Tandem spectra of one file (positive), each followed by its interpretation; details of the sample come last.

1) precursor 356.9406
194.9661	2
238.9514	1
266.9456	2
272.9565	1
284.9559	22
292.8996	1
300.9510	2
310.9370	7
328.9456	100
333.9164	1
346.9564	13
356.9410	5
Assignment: Likely inorganic or metal-containing ion. Retention 50 s.

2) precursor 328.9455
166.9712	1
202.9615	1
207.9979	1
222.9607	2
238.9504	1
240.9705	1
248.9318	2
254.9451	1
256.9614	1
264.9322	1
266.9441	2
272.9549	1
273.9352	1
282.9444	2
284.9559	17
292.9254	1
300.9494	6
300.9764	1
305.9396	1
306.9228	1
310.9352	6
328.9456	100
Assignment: Likely inorganic or metal-containing ion. Retention 49 s.

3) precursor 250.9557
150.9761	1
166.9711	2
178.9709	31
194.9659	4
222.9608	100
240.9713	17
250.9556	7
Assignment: Likely inorganic or metal-containing ion. Retention 34 s.

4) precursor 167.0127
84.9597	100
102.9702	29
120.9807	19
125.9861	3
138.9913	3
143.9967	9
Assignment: Likely inorganic or metal-containing ion. Retention 38 s.

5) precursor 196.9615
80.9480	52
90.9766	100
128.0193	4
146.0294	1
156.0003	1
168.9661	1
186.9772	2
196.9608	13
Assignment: Likely inorganic or metal-containing ion. Retention 37 s.

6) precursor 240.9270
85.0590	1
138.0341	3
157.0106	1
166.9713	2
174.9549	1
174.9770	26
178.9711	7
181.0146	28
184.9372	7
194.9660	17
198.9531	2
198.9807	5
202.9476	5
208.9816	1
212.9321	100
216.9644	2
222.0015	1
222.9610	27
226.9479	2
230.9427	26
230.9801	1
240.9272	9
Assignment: Likely inorganic or metal-containing ion. Retention 44 s.

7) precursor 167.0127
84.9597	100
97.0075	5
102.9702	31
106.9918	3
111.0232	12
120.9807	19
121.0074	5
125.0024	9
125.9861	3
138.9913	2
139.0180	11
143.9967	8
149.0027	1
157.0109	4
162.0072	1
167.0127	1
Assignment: Likely inorganic or metal-containing ion. Retention 45 s.

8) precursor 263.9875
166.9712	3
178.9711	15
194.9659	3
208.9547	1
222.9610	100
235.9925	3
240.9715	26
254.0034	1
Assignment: Likely inorganic or metal-containing ion. Retention 48 s.

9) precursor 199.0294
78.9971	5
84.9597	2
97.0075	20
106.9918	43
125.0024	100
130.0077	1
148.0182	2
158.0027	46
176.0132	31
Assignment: Likely calcium adduct ion: CaC8H7N4+. A better scan would help confirm this. Retention 40 s.

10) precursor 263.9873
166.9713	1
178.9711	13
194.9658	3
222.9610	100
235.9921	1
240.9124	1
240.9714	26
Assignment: Likely inorganic or metal-containing ion. Retention 37 s.

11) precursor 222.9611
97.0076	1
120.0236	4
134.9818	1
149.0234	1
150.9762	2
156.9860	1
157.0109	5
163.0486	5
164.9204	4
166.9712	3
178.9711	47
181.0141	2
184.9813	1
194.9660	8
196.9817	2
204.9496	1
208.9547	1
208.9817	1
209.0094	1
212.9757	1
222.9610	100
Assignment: Likely inorganic or metal-containing ion. Retention 40 s.

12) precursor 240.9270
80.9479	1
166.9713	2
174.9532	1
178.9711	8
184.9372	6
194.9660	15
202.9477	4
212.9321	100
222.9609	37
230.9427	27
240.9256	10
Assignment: Likely inorganic or metal-containing ion. Retention 37 s.

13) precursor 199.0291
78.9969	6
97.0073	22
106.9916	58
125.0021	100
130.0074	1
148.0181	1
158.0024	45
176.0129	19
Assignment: Likely calcium adduct ion: CaC8H7N4+. A better scan would help confirm this. Retention 34 s.

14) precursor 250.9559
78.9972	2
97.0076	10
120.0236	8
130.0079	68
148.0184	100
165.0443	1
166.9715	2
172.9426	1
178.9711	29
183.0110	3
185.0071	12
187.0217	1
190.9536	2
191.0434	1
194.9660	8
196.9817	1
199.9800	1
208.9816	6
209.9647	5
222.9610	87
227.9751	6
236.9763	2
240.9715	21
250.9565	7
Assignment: Likely inorganic or metal-containing ion. A better scan would help confirm this. Retention 42 s.

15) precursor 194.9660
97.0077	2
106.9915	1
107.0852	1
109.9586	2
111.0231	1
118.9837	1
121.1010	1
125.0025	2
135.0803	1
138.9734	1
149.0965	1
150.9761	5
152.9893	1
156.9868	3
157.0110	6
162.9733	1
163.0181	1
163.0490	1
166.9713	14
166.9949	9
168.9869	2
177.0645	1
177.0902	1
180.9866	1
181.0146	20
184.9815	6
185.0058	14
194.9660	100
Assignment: Likely inorganic or metal-containing ion. A better scan would help confirm this. Retention 42 s.

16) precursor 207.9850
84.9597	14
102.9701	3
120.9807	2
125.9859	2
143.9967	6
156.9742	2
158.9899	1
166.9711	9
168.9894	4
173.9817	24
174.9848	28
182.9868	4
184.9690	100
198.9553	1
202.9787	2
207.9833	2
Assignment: Likely inorganic or metal-containing ion. Retention 33 s.

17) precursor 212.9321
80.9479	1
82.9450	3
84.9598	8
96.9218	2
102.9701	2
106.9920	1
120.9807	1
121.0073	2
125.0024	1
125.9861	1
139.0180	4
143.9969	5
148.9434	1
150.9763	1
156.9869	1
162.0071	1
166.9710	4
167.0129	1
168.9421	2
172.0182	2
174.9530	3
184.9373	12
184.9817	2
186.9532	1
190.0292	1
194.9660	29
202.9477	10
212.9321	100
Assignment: Likely inorganic or metal-containing ion. Retention 37 s.

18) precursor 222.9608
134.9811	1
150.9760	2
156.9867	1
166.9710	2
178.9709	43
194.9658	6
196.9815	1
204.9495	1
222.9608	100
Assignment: Likely inorganic or metal-containing ion. Retention 34 s.

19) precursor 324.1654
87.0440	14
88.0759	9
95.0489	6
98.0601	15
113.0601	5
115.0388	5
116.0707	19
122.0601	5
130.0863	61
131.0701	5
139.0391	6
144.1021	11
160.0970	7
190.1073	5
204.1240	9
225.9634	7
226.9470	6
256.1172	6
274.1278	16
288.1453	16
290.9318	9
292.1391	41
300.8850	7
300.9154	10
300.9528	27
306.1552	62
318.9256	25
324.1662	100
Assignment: Ion C13H26NO8+, likely [M+H]+ of C13H25NO8; structure open. Retention 41 s.
Fragment ions: m/z 324.1662 C13H26NO8+ precursor | m/z 306.1552 C13H24NO7+ | m/z 292.1391 C12H22NO7+ | m/z 274.1278 C12H20NO6+ | m/z 256.1172 C12H18NO5+ | m/z 204.1240 C9H18NO4+ | m/z 190.1073 C8H16NO4+ | m/z 160.0970 C7H14NO3+ | m/z 144.1021 C7H14NO2+ | m/z 139.0391 C7H7O3+ | m/z 131.0701 C6H11O3+ | m/z 130.0863 C6H12NO2+ | m/z 122.0601 C7H8NO+ | m/z 116.0707 C5H10NO2+ | m/z 115.0388 C5H7O3+ | m/z 113.0601 C6H9O2+ | m/z 98.0601 C5H8NO+ | m/z 95.0489 C6H7O+ | m/z 88.0759 C4H10NO+ | m/z 87.0440 C4H7O2+

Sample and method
Source given for the study: environmental samples
Acquired on: Q Exactive
Run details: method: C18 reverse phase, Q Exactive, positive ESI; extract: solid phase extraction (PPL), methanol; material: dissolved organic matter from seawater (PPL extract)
Study: Lab ETNP 2017 and 2018
Accession: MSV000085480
